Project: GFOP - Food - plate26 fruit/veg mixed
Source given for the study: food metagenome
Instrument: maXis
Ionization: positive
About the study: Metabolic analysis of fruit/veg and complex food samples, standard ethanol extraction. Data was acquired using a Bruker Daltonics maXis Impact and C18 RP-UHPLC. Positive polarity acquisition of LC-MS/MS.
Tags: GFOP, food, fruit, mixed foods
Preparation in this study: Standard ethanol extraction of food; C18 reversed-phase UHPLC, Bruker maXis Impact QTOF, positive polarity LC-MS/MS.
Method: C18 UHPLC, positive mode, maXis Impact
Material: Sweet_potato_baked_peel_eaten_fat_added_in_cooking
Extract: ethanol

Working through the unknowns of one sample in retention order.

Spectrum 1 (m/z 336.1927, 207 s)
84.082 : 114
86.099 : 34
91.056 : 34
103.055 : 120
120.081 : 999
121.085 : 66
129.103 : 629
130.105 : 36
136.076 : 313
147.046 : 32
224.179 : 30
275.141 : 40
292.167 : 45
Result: Tentatively Phe-Ile-Gly, CCC(C)C(NC(=O)C(N)Cc1ccccc1)C(=O)NCC(=O)O or a related isomer (C17H25N3O4, [M+H]+).
Possible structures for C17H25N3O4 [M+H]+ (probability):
Phe-Leu-Gly, CC(C)CC(NC(=O)C(N)Cc1ccccc1)C(=O)NCC(=O)O: 11%
Phe-Ile-Gly, CCC(C)C(NC(=O)C(N)Cc1ccccc1)C(=O)NCC(=O)O: 10%
other: 79%
Annotated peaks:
84.082: C5H10N+
103.055: C8H7+
120.081: C8H10N+
129.103: C6H13N2O+
136.076: C8H10NO+
275.141: C15H19N2O3+ loss of C2H7NO
292.167: C15H22N3O3+ loss of C2H4O

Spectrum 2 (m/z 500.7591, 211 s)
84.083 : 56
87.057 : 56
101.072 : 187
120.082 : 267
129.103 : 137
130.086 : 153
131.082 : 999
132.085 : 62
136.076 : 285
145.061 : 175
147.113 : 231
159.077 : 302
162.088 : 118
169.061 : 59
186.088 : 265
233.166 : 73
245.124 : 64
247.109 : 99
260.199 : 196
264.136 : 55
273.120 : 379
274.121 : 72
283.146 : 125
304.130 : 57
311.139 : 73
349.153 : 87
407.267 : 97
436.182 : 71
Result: Small ions: 169.061 C7H9N2O3+, 159.077 C6H11N2O3+, 147.113 C6H15N2O2+, 145.061 C5H9N2O3+, 131.082 C5H11N2O2+, 129.103 C6H13N2O+, 120.082 C8H10N+, 101.072 C4H9N2O+. Commonly read as 120.082 (phenylalanine immonium), though other structures fit. No formula scored well. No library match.

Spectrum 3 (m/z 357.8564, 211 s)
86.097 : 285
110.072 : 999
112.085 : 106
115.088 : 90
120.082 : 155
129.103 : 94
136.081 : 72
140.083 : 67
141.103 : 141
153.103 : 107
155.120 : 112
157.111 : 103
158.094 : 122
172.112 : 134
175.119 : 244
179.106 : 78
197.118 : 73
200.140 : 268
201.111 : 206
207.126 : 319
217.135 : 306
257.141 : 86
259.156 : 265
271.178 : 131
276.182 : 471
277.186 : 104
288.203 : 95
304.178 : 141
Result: Small ions: 153.103 C8H13N2O+, 141.103 C7H13N2O+, 129.103 C6H13N2O+, 120.082 C8H10N+, 86.097 C5H12N+. Commonly read as 120.082 (phenylalanine immonium), 86.097 (leucine or isoleucine immonium), though other structures fit. No formula scored well. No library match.

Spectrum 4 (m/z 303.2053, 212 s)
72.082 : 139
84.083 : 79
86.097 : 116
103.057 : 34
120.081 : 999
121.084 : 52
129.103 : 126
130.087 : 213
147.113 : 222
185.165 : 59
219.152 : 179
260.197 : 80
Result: Small ions: 147.113 C6H15N2O2+, 130.087 C6H12NO2+, 120.081 C8H10N+, 86.097 C5H12N+. Commonly read as 120.081 (phenylalanine immonium), though other structures fit. No formula scored well. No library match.

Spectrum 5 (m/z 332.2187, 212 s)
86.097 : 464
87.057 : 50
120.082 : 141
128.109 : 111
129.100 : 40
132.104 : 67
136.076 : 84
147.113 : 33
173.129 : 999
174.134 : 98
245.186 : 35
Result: Tentatively Ser-Ile-Leu, CCC(C)C(NC(=O)C(N)CO)C(=O)NC(CC(C)C)C(=O)O or a related isomer (C15H29N3O5, [M+H]+).
Possible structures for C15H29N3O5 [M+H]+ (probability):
Ser-Ile-Ile, CCC(C)C(NC(=O)C(NC(=O)C(N)CO)C(C)CC)C(=O)O: 16%
Ser-Ile-Leu, CCC(C)C(NC(=O)C(N)CO)C(=O)NC(CC(C)C)C(=O)O: 10%
Ser-Leu-Leu, CC(C)CC(NC(=O)C(CC(C)C)NC(=O)C(N)CO)C(=O)O: 4%
Ser-Leu-Ile, CCC(C)C(NC(=O)C(CC(C)C)NC(=O)C(N)CO)C(=O)O: 4%
other: 66%
Annotated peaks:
86.097: C5H12N+
120.082: C8H10N+
136.076: C8H10NO+
173.129: C8H17N2O2+

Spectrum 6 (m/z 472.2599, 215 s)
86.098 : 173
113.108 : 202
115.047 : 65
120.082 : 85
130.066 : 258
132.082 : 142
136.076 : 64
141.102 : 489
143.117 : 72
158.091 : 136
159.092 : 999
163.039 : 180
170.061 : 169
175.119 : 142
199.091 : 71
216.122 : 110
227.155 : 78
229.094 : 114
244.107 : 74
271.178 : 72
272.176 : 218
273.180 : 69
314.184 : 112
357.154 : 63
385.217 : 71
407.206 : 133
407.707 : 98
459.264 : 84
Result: Small ions: 159.092 C10H11N2+, 136.076 C8H10NO+, 130.066 C9H8N+, 113.108 C6H13N2+, 86.098 C5H12N+. Commonly read as 159.092 (tryptophan immonium), 130.066 (indole methylene), 86.098 (leucine or isoleucine immonium), though other structures fit. No formula scored well. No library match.

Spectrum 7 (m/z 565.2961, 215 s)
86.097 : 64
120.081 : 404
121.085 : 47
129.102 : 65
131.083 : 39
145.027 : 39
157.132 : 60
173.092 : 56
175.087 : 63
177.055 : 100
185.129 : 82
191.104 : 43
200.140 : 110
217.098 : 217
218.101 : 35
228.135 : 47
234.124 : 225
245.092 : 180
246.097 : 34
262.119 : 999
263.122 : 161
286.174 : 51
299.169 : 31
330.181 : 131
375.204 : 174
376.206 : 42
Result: Small ions: 120.081 C8H10N+, 86.097 C5H12N+. Commonly read as 120.081 (phenylalanine immonium), though other structures fit. No formula scored well. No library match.

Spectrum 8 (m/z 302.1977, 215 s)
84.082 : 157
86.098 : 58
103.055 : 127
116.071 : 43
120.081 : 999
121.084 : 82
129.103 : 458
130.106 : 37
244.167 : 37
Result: Small ions: 86.098 C5H12N+. No formula scored well. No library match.

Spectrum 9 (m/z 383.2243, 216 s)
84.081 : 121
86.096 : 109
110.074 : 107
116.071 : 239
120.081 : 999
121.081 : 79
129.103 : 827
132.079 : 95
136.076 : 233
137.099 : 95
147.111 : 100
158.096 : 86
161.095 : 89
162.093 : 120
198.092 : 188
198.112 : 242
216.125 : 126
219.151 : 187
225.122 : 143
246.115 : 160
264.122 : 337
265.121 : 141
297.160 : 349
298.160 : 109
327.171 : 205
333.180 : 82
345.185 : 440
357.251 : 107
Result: Small ions: 158.096 C11H12N+, 136.076 C8H10NO+, 129.103 C6H13N2O+, 120.081 C8H10N+, 116.071 C5H10NO2+, 86.096 C5H12N+, 84.081 C5H10N+. Commonly read as 136.076 (tyrosine immonium), 120.081 (phenylalanine immonium), though other structures fit. No formula scored well. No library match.

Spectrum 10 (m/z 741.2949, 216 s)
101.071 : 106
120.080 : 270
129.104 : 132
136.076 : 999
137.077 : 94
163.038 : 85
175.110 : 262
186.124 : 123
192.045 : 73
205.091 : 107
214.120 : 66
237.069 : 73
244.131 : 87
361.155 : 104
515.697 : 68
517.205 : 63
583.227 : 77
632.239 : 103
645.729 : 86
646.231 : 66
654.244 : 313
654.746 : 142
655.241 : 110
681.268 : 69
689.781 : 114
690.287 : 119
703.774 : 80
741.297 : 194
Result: Small ions: 129.104 C6H13N2O+, 101.071 C4H9N2O+. No formula scored well. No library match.

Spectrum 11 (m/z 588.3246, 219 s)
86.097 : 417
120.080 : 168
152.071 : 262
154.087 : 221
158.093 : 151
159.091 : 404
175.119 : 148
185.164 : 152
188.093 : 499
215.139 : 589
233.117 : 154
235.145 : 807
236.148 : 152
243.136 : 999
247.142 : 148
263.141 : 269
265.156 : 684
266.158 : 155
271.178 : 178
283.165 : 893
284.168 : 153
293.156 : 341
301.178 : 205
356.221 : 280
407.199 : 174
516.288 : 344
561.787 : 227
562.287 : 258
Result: Small ions: 86.097 C5H12N+. Commonly read as 86.097 (leucine or isoleucine immonium), though other structures fit. No formula scored well. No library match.

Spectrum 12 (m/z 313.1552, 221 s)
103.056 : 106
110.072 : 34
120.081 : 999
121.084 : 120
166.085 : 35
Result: Tentative composition C18H21N2O3+. This spectrum alone may not be enough to confirm it.
Annotated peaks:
103.056: C8H7+
120.081: C8H10N+

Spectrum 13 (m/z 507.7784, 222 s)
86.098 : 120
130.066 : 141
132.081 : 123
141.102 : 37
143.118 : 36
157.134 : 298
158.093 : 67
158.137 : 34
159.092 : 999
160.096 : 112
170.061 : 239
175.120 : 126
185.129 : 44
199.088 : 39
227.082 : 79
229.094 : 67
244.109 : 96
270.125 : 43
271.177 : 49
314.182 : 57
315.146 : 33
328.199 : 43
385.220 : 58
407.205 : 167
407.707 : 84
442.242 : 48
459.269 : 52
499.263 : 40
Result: Small ions: 159.092 C10H11N2+, 158.093 C6H12N3O2+, 157.134 C8H17N2O+, 132.081 C9H10N+, 130.066 C9H8N+, 86.098 C5H12N+. Commonly read as 159.092 (tryptophan immonium), though other structures fit. No formula scored well. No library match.

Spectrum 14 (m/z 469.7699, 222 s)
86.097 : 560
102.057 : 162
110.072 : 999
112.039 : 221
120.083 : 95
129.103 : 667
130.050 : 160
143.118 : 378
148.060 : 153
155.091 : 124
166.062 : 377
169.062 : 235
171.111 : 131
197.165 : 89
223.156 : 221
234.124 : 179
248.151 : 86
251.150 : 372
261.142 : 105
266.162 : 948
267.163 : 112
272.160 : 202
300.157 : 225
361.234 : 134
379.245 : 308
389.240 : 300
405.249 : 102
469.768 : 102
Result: Small ions: 130.050 C5H8NO3+, 129.103 C6H13N2O+, 112.039 C5H6NO2+, 86.097 C5H12N+. Commonly read as 86.097 (leucine or isoleucine immonium), though other structures fit. No formula scored well. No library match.

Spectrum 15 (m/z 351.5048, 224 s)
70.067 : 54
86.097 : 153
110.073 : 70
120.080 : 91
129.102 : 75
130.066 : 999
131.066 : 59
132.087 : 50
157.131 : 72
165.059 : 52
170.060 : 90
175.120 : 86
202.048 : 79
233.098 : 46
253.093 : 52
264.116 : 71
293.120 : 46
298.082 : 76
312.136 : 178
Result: Small ions: 130.066 C9H8N+, 86.097 C5H12N+. Commonly read as 130.066 (indole methylene), 86.097 (leucine or isoleucine immonium), though other structures fit. No formula scored well. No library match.

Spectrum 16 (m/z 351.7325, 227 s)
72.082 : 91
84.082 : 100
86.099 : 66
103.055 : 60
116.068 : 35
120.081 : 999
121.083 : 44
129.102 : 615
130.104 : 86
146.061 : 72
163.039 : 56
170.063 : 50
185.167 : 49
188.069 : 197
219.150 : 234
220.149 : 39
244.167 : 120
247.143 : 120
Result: Small ions: 120.081 C8H10N+, 103.055 C8H7+. Commonly read as 120.081 (phenylalanine immonium), though other structures fit. No formula scored well. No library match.

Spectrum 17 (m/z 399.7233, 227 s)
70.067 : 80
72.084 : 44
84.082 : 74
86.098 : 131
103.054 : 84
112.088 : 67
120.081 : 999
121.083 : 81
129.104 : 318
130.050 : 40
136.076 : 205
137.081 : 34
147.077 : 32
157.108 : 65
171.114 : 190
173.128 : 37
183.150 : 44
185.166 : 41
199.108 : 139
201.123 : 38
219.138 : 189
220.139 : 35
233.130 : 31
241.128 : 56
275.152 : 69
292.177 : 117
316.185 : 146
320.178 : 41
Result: Small ions: 171.114 C8H15N2O2+, 157.108 C6H13N4O+, 120.081 C8H10N+, 103.054 C8H7+. Commonly read as 120.081 (phenylalanine immonium), though other structures fit. No formula scored well. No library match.

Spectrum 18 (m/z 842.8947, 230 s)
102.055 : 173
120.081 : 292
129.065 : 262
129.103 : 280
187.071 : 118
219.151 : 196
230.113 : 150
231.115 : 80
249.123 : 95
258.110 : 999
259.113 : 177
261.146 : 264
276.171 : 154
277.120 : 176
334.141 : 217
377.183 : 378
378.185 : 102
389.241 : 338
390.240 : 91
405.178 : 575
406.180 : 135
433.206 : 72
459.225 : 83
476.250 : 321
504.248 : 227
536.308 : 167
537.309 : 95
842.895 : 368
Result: Small ions: 129.103 C6H13N2O+, 120.081 C8H10N+, 102.055 C4H8NO2+. Commonly read as 120.081 (phenylalanine immonium), though other structures fit. No formula scored well. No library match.

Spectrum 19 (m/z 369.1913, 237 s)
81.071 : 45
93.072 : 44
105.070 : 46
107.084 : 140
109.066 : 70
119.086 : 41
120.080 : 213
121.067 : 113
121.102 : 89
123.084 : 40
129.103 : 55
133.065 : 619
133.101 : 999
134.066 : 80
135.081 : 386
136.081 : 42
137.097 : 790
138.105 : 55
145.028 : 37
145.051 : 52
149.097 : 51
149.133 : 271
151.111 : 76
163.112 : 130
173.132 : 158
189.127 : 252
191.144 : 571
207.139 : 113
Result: Mass differences fit C6H10O5 to 207.139, C6H12O6 to 189.127. Small ions: 149.133 C11H17+, 149.097 C10H13O+, 137.097 C9H13O+, 135.081 C9H11O+, 133.101 C10H13+, 129.103 C6H13N2O+, 121.102 C9H13+, 109.066 C7H9O+. No formula scored well. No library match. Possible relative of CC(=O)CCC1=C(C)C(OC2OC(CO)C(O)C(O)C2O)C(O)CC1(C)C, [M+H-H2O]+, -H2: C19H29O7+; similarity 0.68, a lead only.
